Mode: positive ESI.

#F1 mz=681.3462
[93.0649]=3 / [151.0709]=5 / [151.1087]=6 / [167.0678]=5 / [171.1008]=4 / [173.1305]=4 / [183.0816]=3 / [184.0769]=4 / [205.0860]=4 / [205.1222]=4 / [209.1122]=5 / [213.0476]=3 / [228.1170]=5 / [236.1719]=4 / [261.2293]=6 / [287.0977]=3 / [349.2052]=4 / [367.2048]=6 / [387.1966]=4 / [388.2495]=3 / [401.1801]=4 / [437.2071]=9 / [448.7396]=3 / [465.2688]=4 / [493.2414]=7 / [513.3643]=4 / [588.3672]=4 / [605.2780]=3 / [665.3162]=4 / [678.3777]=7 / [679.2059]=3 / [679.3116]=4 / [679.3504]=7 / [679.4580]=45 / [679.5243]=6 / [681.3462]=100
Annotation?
No confident match or formula. Retention 303 s.

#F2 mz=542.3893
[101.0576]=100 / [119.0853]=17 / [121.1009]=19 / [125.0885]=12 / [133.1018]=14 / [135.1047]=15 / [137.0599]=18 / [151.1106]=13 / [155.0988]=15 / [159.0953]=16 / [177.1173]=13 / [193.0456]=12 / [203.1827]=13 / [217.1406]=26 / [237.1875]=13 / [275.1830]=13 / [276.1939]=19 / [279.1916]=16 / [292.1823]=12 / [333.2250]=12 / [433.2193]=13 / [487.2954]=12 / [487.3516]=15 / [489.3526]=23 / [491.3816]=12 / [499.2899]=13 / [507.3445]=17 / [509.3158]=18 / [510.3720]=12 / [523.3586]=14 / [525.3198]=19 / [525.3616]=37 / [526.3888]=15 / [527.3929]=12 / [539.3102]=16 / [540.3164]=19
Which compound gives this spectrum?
Ion formula probably C26H56NO10+. This ion alone may not settle the call. Much of the strong signal is not assigned to this ion. Retention 297 s.

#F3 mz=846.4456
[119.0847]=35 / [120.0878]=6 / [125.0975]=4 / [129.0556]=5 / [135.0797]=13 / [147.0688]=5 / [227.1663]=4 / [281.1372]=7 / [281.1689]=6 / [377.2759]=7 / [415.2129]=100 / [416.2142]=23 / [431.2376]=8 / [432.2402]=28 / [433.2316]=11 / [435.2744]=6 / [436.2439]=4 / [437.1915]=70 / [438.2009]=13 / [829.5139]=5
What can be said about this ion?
Ion formula probably C48H64NO12+. This ion alone may not settle the call. Retention 301 s.
Assigned peaks: 119.0847 = C9H11+; 135.0797 = C9H11O+; 281.1372 = C15H21O5+; 415.2129 = C27H29NO3+•; 431.2376 = C32H31O+; 433.2316 = C20H35NO9+•; 435.2744 = C25H39O6+; 438.2009 = C26H30O6+•

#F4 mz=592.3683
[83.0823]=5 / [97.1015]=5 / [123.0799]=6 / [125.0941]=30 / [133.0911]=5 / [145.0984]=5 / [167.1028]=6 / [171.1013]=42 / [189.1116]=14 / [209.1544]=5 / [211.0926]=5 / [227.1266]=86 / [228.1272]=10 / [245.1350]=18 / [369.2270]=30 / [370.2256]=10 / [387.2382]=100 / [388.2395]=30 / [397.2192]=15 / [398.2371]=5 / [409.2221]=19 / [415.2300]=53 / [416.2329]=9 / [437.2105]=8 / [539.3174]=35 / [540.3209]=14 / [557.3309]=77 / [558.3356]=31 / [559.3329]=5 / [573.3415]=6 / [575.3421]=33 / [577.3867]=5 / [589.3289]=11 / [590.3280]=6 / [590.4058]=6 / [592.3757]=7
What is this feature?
Ion formula probably C29H54NO11+. Retention 299 s.
Assigned peaks: 97.1015 = C7H13+; 123.0799 = C8H11O+; 171.1013 = C9H15O3+; 189.1116 = C9H17O4+; 227.1266 = C12H19O4+; 369.2270 = C20H33O6+; 387.2382 = C20H35O7+; 398.2371 = C17H36NO9+ (loss of C12H18O2); 415.2300 = C21H35O8+ (loss of C8H19NO3); 557.3309 = C29H49O10+ (loss of H2O + NH3); 575.3421 = C29H51O11+ (loss of NH3)

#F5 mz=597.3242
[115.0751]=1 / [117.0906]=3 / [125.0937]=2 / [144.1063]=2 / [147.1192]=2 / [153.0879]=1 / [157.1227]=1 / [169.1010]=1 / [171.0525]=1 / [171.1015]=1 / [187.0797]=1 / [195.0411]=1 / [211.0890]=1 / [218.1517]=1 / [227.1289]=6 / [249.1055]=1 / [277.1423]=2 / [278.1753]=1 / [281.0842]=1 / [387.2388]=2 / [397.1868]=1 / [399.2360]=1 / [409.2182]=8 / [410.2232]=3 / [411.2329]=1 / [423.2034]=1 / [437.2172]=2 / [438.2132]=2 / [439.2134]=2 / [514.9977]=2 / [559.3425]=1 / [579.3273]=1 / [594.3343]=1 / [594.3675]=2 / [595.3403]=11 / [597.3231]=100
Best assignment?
The ion is C29H50NaO11+. This scan alone may not settle the call. Retention 300 s.

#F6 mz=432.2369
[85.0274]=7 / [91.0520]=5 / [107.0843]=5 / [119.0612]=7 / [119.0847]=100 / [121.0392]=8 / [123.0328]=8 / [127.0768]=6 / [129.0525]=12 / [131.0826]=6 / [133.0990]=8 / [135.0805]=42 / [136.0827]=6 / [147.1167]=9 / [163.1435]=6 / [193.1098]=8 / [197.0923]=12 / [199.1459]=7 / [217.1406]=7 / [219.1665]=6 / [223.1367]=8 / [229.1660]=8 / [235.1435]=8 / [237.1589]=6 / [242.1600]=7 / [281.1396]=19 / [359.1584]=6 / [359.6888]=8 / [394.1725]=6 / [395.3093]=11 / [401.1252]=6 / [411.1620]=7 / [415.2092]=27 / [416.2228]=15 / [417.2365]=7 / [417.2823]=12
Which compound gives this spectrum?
Ion formula probably C23H31N5NaO2+. Retention 302 s.
Assigned peaks: 85.0274 = C4H5O2+; 119.0847 = C9H11+; 121.0392 = C6H5N2O+; 135.0805 = C9H11O+; 147.1167 = C11H15+; 163.1435 = C7H19N2O2+; 235.1435 = C13H19N2O2+ (loss of C10H12N3Na); 237.1589 = C13H21N2O2+ (loss of C10H10N3Na); 242.1600 = C10H20N5O2+ (loss of C13H11Na); 281.1396 = C16H17N4O+ (loss of C7H14NNaO); 415.2092 = C23H28N4NaO2+ (loss of NH3)

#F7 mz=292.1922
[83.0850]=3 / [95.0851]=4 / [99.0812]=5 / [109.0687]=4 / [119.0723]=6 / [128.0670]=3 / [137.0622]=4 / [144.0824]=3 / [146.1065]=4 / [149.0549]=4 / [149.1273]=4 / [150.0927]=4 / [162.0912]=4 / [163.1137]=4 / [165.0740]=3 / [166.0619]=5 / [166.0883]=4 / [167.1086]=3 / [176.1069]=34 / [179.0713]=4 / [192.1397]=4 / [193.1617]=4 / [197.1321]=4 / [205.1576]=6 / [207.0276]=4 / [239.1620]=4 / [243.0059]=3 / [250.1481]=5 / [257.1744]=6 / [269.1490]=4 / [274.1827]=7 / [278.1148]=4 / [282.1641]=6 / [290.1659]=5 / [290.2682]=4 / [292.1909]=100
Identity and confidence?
Ion formula probably C17H26NO3+. This scan alone may not settle the call. Retention 298 s.

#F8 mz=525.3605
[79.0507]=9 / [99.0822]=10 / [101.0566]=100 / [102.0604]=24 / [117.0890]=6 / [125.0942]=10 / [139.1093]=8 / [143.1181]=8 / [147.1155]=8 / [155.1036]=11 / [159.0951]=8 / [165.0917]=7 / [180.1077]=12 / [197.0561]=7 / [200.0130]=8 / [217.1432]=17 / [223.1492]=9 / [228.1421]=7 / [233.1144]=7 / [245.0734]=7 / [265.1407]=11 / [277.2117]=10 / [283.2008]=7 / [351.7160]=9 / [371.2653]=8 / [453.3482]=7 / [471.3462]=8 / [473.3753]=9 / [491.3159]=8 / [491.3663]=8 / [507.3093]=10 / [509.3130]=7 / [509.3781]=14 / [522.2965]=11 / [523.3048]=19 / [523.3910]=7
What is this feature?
Ion formula probably C26H53O10+. This scan alone may not settle the call. Much of the strong signal is not assigned to this ion. Retention 298 s.
